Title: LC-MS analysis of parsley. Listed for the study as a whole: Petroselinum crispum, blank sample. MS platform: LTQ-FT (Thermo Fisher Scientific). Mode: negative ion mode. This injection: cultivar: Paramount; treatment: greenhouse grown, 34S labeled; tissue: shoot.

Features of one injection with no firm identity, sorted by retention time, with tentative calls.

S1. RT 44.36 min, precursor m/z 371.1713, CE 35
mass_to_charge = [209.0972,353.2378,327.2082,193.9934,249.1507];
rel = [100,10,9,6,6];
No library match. Tentative formulas, best first: C18H27O8- 0.44.

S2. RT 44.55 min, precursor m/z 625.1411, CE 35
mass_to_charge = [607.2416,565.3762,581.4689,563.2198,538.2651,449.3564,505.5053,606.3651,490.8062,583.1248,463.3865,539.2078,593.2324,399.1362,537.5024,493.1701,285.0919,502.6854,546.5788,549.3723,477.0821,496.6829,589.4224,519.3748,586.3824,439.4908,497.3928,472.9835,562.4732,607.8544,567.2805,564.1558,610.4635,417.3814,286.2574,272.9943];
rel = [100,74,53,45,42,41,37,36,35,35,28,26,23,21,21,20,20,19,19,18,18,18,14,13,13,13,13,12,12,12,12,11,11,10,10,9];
Ion formula probably C27H29O17-. Much of the strong signal is not assigned to this ion.

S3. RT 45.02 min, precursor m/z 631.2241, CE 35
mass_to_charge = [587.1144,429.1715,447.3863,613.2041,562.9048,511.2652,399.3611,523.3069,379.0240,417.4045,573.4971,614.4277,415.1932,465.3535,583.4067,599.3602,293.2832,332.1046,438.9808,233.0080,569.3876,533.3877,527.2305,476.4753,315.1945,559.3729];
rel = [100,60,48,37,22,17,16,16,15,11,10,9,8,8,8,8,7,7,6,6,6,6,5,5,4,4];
Ion formula probably C28H39O16-. Much of the strong signal is not assigned to this ion.

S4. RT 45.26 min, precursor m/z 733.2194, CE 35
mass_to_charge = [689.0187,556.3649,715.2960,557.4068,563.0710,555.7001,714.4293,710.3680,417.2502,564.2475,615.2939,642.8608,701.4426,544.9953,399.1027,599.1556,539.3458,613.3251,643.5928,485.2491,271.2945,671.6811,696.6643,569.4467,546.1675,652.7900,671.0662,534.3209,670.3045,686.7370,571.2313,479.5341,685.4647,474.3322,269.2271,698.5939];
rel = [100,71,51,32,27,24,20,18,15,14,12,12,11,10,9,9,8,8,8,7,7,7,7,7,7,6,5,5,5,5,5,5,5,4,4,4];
Ion formula probably C31H41O20-. A better scan would help confirm this. Much of the strong signal is not assigned to this ion.

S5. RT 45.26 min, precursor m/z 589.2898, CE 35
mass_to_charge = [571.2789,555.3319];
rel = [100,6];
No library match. Tentative formulas, best first: C34H41N2O7- 0.15. Losses from the precursor: H2O to 571.2789. The spectrum may be mixed.

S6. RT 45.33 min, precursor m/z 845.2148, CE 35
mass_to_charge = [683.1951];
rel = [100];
Composition C39H41O21-; not identified further. A better scan would help confirm this.

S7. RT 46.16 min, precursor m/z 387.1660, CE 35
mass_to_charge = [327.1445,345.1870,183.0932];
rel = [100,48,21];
label = ["C16H23O7- (loss of C2H4O2)","",""]
Ion formula probably C18H27O9-.

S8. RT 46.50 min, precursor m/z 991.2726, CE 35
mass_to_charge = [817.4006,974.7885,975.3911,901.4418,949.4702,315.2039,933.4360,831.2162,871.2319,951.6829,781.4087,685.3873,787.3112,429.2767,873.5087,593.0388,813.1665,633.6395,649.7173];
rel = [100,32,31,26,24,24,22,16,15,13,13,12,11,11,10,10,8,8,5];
Ion formula probably C45H51O25-. A better scan would help confirm this. Much of the strong signal is not assigned to this ion.

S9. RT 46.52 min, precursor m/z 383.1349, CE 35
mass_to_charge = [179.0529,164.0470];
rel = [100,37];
Ion formula probably C18H23O9-. Much of the strong signal is not assigned to this ion.

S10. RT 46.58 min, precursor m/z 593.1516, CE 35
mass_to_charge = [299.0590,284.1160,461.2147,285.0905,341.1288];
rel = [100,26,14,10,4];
Ion formula probably C27H29O15-. A better scan would help confirm this.

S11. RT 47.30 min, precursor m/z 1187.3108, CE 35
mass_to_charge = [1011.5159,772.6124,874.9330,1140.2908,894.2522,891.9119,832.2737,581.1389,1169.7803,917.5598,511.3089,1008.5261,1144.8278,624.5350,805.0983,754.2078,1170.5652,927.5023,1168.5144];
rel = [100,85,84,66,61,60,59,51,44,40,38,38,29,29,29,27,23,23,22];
Ion formula probably C54H59O30-. A better scan would help confirm this. Much of the strong signal is not assigned to this ion.

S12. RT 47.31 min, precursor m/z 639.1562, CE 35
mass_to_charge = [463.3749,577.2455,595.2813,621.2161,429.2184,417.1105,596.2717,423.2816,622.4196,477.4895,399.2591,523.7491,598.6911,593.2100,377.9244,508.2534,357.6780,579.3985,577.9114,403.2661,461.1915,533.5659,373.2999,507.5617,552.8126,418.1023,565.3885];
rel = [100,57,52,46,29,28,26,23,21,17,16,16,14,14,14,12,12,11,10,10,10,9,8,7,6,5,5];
Ion formula probably C28H31O17-. Much of the strong signal is not assigned to this ion.

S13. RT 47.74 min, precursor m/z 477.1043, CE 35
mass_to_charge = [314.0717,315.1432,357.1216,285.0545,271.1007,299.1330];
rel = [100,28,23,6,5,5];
Ion formula probably C22H21O12-. This ion alone may not settle the call. Much of the strong signal is not assigned to this ion.

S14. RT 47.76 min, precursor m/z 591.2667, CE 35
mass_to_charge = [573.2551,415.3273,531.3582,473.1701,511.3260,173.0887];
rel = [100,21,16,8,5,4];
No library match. Tentative formulas, best first: C22H48N4O8PS2- 0.11. Losses from the precursor: H2O to 573.2551.

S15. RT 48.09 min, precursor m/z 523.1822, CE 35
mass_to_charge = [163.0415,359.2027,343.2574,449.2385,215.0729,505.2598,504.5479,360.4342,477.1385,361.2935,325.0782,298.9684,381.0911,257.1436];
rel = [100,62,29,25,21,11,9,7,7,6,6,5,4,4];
Ion formula probably C25H31O12-. Much of the strong signal is not assigned to this ion.
